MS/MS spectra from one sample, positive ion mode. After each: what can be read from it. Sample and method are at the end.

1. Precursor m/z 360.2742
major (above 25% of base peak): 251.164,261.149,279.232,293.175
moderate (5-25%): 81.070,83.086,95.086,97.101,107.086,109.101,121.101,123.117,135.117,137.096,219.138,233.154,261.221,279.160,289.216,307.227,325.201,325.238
Losses from the precursor: H2O + NH3 to 325.238. Ion C19H38NO5+, likely [M+NH4]+ of C19H34O5; structure open. Much of the strong signal is not assigned to this ion. Elutes at 581 s.

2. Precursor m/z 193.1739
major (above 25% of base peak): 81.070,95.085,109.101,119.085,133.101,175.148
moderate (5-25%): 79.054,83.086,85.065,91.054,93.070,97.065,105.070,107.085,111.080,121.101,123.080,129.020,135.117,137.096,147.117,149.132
No confident formula. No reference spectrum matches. Elutes at 561 s.

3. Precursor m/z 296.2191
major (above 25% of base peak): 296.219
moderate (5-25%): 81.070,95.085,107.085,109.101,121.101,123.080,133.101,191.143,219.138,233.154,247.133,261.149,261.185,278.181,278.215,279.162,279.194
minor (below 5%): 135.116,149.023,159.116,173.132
Losses from the precursor: NH3 to 279.194. Fragments with one fitting formula: 95.085 C7H11+, 81.070 C6H9+. No confident formula. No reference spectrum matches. Elutes at 563 s.

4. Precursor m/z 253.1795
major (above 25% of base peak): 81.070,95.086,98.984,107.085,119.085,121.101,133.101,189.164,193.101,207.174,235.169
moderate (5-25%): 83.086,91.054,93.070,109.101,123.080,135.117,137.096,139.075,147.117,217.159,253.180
Losses from the precursor: H2O to 235.169, 2 H2O to 217.159, CH2O2 to 207.174, CH2O2 + H2O to 189.164. Ion formula C15H25O3+; adduct and structure open. Estimated probability 1.00. Elutes at 560 s.

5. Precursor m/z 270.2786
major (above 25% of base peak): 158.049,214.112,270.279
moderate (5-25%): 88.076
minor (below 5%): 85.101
Tentative composition C17H36NO+. A better scan would help confirm this. Elutes at 561 s.

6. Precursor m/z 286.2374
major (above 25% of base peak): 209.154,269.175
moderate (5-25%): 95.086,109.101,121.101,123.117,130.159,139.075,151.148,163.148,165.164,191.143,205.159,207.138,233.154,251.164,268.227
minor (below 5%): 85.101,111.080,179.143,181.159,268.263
Losses from the precursor: H2O to 268.227. Tentative composition C16H32NO3+. Much of the strong signal is not assigned to this ion. Elutes at 566 s.

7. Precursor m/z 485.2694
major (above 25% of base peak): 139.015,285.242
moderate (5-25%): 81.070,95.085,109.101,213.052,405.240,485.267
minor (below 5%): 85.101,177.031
Fragments with one fitting formula: 109.101 C8H13+, 95.085 C7H11+, 81.070 C6H9+. No confident formula. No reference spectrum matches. Elutes at 582 s.

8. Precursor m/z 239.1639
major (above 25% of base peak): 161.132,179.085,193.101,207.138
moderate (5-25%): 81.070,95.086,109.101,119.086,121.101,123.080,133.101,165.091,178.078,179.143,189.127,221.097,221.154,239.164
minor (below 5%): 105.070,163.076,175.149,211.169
Losses from the precursor: H2O to 221.154, CH4O to 207.138. Ion formula C14H23O3+; adduct and structure open. Much of the strong signal is not assigned to this ion. Elutes at 565 s.

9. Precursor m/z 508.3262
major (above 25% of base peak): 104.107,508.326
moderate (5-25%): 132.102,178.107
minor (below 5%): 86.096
[M+H]+ of C28H45NO7; probably CCC=CCC=CCC=CCC=CCC=CCC(=O)OCC(O)COC(OCC[N+](C)(C)C)C(=O)[O-] or a near isomer. Estimated probability 0.71. Elutes at 567 s.
Possible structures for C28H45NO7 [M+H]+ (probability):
CCC=CCC=CCC=CCC=CCC=CCC(=O)OCC(O)COC(OCC[N+](C)(C)C)C(=O)[O-] (0.71)
something else (0.29)

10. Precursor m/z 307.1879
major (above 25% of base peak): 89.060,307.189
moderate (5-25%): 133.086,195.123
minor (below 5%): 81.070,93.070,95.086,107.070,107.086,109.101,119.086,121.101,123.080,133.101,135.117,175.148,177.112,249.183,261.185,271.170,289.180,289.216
Tentative composition C16H28NaO4+. Estimated probability 0.65. Elutes at 574 s.

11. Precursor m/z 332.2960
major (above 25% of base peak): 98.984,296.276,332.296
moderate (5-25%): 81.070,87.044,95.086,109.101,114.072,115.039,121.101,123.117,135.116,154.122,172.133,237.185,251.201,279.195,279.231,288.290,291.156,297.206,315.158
Losses from the precursor: 2 H2O to 296.276. Fragments with one fitting formula: 109.101 C8H13+, 95.086 C7H11+, 81.070 C6H9+. No confident formula. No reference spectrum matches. Elutes at 561 s.

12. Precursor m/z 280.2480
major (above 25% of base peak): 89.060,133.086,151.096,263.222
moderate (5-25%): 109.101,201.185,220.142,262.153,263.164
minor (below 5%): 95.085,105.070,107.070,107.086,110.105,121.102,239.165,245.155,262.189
Losses from the precursor: NH3 to 263.222. Tentatively 2-[2-(2-octoxyethoxy)ethoxy]ethanol, CCCCCCCCOCCOCCOCCO or a related isomer (C14H30O4, [M+NH4]+). Class: Organooxygen compounds. Estimated probability 0.52. Elutes at 573 s.
Possible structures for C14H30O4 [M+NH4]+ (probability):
2-[2-(2-octoxyethoxy)ethoxy]ethanol, CCCCCCCCOCCOCCOCCO (0.43)
something else (0.57)

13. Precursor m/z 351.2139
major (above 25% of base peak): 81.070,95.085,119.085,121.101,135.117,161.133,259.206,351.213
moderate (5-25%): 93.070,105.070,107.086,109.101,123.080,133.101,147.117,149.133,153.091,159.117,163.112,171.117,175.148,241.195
Ion C18H32NaO5+, likely [M+Na]+ of C18H32O5; structure open. Another ion of the same compound would help confirm this. Estimated probability 0.86. Elutes at 585 s.

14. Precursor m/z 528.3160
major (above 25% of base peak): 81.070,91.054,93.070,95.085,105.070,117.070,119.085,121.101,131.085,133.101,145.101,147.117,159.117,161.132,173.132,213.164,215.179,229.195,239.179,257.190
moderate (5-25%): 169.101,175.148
Tentative composition C27H46NO9+. Estimated probability 0.60. Elutes at 578 s.

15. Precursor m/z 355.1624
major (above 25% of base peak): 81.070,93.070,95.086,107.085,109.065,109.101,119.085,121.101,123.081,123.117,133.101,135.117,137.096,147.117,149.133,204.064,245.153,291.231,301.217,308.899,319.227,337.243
Ion formula C18H24N2NaO4+; adduct and structure open. A better scan would help confirm this. Estimated probability 0.91. Elutes at 587 s.

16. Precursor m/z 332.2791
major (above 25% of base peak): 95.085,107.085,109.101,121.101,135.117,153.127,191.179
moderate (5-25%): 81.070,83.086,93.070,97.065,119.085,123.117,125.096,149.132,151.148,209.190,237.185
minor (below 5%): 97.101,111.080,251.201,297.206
Ion C18H38NO4+, likely [M+NH4]+ of C18H34O4; structure open. Estimated probability 0.88. Elutes at 576 s.
Possible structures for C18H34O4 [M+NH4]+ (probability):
CC(C)CC(C)(C#CC(C)(CC(C)C)OCCO)OCCO (0.29)
something else (0.71)

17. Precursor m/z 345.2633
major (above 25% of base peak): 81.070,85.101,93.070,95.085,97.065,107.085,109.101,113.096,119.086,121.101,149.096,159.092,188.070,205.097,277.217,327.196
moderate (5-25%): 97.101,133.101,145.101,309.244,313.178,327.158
Losses from the precursor: 2 H2O to 309.244. Tentative composition C19H37O5+. Estimated probability 0.80. Elutes at 578 s.

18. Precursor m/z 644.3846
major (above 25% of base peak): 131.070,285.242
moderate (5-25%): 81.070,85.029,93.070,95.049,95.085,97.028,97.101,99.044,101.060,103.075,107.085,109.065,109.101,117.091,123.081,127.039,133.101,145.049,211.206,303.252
Fragments with one fitting formula: 131.070 C6H11O3+, 95.085 C7H11+, 85.029 C4H5O2+. Candidate ion formulas, none certain: C29H58NO14+ 0.74. Top candidate: [M+NH4]+ of C29H54O14. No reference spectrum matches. Elutes at 568 s.

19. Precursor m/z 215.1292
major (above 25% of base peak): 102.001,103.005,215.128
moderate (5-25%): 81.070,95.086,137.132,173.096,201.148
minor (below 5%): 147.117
[M+H]+ of C11H19NOS, probably Octhilinone, CCCCCCCCn1sccc1=O. The selected precursor is its M+1 isotope peak. Estimated probability 0.86. Elutes at 566 s.

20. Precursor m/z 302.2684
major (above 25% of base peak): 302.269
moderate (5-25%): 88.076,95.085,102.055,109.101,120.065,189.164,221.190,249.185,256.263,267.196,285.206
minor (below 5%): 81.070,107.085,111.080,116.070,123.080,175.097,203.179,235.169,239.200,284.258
Losses from the precursor: H2O to 284.258, CH2O2 to 256.263. [M+H]+ of C17H35NO3; probably CCCCCCCCCCCCCNC(C(=O)O)C(C)O or a near isomer. Class: Carboxylic acids and derivatives. Estimated probability 0.79. Elutes at 561 s.
Possible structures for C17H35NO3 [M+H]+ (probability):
CCCCCCCCCCCCCNC(C(=O)O)C(C)O (0.40)
something else (0.60)

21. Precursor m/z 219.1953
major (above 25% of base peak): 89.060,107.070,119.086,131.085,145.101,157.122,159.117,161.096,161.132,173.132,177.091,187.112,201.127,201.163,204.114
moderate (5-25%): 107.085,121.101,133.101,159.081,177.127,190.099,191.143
Ion C12H27O3+, likely [M+H]+ of C12H26O3; structure open. Elutes at 567 s.

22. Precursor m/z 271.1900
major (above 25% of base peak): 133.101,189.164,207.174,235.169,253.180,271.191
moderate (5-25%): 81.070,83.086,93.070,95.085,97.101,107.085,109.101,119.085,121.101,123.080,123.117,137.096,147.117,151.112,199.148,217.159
Losses from the precursor: H2O to 253.180, 2 H2O to 235.169, 3 H2O to 217.159, CH2O2 + H2O to 207.174. Ion C15H27O4+, likely [M+H]+ of C15H26O4; structure open. Estimated probability 0.86. Elutes at 559 s.

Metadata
Source given for the study: environmental samples
Instrument: Q Exactive
Study design: An inter-laboratory comparison of LC-MS/MS analysis of a surface dissolved organic matter (DOM) sample from a pier seawater collection, extracted by solid phase extraction. The runs compare different sample amounts or elution preparations of the same DOM extract.
Sample: extract: solid phase extraction (PPL); material: surface seawater dissolved organic matter; setting: pier surface seawater
Study: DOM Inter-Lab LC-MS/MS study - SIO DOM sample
